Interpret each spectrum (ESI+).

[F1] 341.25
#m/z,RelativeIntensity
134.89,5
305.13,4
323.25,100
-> Ion formula probably C23H33O2+. The call may need more than this one scan. tR 62.8 min. CE 35.

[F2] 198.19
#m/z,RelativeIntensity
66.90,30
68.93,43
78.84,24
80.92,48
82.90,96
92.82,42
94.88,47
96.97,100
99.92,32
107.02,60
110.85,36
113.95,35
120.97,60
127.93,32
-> Ion formula probably C12H24NO+. The call may need more than this one scan. tR 63.2 min. CE 35.

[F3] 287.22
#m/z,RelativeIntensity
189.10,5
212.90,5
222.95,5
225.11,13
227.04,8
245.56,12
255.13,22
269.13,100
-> Ion formula probably C16H31O4+. The call may need more than this one scan. tR 62.5 min. CE 35.

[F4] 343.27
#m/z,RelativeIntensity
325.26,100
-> Ion formula probably C20H39O2S+. The call may need more than this one scan. (p = 0.57). tR 62.9 min. CE 35.

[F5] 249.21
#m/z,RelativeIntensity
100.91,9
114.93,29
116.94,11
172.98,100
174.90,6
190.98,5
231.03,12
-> Ion formula probably C13H29O4+. The call may need more than this one scan. tR 62.4 min. CE 35.

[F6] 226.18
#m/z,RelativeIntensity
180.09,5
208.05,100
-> Ion formula probably C13H24NO2+. The call may need more than this one scan. tR 62.7 min. CE 35.

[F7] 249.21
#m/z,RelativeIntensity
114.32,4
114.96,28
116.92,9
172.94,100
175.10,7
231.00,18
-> Ion formula probably C13H29O4+. The call may need more than this one scan. tR 63.2 min. CE 35.

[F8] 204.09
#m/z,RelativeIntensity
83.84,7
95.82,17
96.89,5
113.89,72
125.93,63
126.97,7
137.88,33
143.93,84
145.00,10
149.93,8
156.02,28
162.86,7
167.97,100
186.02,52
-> Ion formula probably C8H14NO5+. The call may need more than this one scan. tR 63.2 min. CE 35.

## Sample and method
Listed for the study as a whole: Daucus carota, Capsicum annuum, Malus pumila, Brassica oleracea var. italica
Instrument: LTQ-FT (Thermo Fisher Scientific)
Run details: tissue: fruit; organism: Cucurbita maxima; isolate: KDRI2022_SE62_KP014
Study: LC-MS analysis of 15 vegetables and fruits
